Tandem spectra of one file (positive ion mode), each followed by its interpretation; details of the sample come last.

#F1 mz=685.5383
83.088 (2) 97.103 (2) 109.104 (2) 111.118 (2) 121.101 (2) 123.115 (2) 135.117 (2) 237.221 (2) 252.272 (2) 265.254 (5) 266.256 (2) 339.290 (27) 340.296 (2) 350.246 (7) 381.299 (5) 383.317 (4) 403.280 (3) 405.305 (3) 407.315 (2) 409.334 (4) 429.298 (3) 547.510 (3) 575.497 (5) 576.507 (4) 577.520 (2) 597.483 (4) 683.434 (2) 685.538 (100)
Likely formula C41H74O6 ([M+Na]+, ion C41H74NaO6+). A better scan would help confirm this. Estimated probability 0.72. tR 10.9 min.
Peaks: 685.538: C41H74NaO6+ (precursor) | 597.483: C37H66NaO4+ loss of C4H8O2 | 577.520: C37H69O4+ | 547.510: C36H67O3+ | 429.298: C25H42NaO4+ | 407.315: C25H43O4+ | 403.280: C23H40NaO4+ | 383.317: C23H43O4+ | 381.299: C23H41O4+ | 350.246: C21H34O4+• | 339.290: C21H39O3+ | 265.254: C18H33O+ | 237.221: C16H29O+ | 135.117: C10H15+ | 121.101: C9H13+

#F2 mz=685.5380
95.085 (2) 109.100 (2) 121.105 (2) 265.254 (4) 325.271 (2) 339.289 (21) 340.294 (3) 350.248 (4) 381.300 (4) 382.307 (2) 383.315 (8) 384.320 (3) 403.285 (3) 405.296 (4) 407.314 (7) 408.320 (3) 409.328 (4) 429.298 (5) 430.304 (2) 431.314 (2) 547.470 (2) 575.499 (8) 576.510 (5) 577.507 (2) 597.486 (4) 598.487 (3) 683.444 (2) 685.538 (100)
Likely formula C41H74O6 ([M+Na]+, ion C41H74NaO6+). Likely class: Glycerolipids. Estimated probability 0.75. tR 11.0 min.
Peaks: 685.538: C41H74NaO6+ (precursor) | 575.499: C35H68NaO4+ | 429.298: C25H42NaO4+ | 409.328: C23H46NaO4+ | 405.296: C23H42NaO4+ | 403.285: C25H39O4+ | 383.315: C23H43O4+ | 381.300: C23H41O4+ | 339.289: C21H39O3+ | 325.271: C18H38NaO3+ | 109.100: C8H13+ | 95.085: C7H11+

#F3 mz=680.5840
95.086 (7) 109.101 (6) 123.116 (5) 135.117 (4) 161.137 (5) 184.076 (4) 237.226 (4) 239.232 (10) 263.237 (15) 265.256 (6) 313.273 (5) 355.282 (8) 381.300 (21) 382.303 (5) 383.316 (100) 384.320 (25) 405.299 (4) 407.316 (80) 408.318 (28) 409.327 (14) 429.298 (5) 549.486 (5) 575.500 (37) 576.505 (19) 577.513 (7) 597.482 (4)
Tentative composition C41H78NO6+. tR 11.0 min.
Peaks: 549.486: C35H65O4+ | 407.316: C25H43O4+ | 383.316: C23H43O4+ | 381.300: C23H41O4+ | 313.273: C19H37O3+ | 263.237: C18H31O+ | 184.076: C12H10NO+ | 135.117: C10H15+ | 123.116: C9H15+ | 109.101: C8H13+ | 95.086: C7H11+

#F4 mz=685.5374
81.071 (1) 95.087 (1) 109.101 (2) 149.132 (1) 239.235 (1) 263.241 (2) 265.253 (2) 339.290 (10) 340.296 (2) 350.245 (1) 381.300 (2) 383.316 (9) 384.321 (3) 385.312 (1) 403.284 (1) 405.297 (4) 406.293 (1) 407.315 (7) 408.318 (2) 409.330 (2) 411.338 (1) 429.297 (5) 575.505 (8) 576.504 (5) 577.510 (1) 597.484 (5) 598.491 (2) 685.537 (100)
Tentative composition C41H74NaO6+. tR 11.1 min.
Peaks: 685.537: C41H74NaO6+ (precursor) | 597.484: C37H66NaO4+ loss of C4H8O2 | 575.505: C37H67O4+ | 429.297: C25H42NaO4+ | 407.315: C25H43O4+ | 405.297: C23H42NaO4+ | 403.284: C25H39O4+ | 385.312: C26H41O2+ | 383.316: C23H43O4+ | 381.300: C23H41O4+ | 350.245: C21H34O4+• | 339.290: C21H39O3+ | 265.253: C18H33O+ | 149.132: C11H17+ | 109.101: C8H13+

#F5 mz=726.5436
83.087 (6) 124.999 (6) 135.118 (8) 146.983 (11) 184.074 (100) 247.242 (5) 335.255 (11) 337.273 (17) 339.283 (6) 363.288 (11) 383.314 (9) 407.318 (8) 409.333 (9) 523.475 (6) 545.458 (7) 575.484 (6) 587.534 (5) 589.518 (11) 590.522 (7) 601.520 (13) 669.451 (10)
Tentative composition C41H77NO7P+. tR 11.1 min.
Peaks: 601.520: C39H69O4+ | 589.518: C38H69O4+ | 575.484: C40H63O2+ | 545.458: C35H61O4+ | 383.314: C23H43O4+ | 363.288: C23H39O3+ | 337.273: C21H37O3+ | 247.242: C18H31+ | 184.074: C5H15NO4P+ | 135.118: C10H15+ | 124.999: C2H6O4P+

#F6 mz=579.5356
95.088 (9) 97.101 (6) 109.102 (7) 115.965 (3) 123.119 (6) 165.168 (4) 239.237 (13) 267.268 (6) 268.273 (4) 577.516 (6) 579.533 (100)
Tentative composition C37H71O4+. A better scan would help confirm this. tR 11.3 min.

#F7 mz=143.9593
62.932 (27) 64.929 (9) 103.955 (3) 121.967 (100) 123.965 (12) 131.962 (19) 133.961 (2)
Likely inorganic or metal-containing ion. Estimated probability 0.80. tR 11.5 min.

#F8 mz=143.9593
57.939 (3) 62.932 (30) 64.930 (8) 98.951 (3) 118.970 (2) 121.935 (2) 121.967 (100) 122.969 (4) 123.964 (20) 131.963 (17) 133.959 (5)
Likely inorganic or metal-containing ion. Estimated probability 0.80. tR 11.5 min.

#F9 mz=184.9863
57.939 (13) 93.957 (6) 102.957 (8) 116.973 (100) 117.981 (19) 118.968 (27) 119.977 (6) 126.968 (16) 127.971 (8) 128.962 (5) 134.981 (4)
Likely inorganic or metal-containing ion. Estimated probability 0.80. tR 11.5 min.

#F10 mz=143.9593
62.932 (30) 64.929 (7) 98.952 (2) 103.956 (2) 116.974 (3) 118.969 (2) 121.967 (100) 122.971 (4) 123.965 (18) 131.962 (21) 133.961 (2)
Likely inorganic or metal-containing ion. Estimated probability 0.80. tR 11.6 min.

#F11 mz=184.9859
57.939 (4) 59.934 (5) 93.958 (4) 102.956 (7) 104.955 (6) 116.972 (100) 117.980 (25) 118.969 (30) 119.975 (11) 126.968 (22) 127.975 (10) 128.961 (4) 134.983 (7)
Likely inorganic or metal-containing ion. Estimated probability 0.80. tR 11.6 min.

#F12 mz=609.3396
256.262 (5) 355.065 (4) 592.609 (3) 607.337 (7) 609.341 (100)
Likely siloxane background ion. A better scan would help confirm this. Estimated probability 0.91. tR 11.6 min.

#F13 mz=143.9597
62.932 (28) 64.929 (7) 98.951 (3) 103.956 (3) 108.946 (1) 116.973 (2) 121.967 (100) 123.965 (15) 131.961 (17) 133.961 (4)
Likely inorganic or metal-containing ion. Estimated probability 0.80. tR 11.6 min.

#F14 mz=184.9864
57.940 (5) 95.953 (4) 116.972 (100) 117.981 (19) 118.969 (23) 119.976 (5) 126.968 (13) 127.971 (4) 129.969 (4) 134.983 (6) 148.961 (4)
Likely inorganic or metal-containing ion. Estimated probability 0.80. tR 11.7 min.

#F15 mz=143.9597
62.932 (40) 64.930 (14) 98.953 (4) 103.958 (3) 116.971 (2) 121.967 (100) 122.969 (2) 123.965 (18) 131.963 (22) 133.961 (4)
Likely inorganic or metal-containing ion. Estimated probability 0.80. tR 11.7 min.

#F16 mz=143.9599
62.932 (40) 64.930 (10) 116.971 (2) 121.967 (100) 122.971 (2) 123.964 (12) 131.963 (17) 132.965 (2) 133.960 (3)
Likely inorganic or metal-containing ion. Estimated probability 0.80. tR 11.7 min.

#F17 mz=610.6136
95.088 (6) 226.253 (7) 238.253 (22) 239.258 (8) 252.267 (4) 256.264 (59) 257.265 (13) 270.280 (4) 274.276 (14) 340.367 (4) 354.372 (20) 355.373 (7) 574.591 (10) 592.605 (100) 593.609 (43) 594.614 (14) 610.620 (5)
A weak lead: Cer 39:0;O2, C39H79NO3, [M+H]+. Estimated probability 0.56. tR 11.7 min.
Peaks: 610.620: C39H80NO3+ (precursor) | 592.605: C39H78NO2+ loss of H2O | 574.591: C39H76NO+ loss of 2 H2O | 354.372: C23H48NO+ | 256.264: C16H34NO+ | 252.267: C17H34N+ | 238.253: C16H32N+ | 226.253: C15H32N+

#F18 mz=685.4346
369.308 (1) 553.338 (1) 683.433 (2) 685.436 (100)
Composition C42H63NaO4P+; not identified further. Another ion of the same compound would help confirm this. tR 11.8 min.

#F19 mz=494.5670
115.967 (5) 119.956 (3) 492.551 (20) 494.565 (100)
Likely inorganic or metal-containing ion. Estimated probability 0.80. tR 11.9 min.

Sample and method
MS platform: maXis
Method: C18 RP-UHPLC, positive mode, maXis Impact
Run type: blank
Dataset: GFOP - Food - Plate8 normalLQ
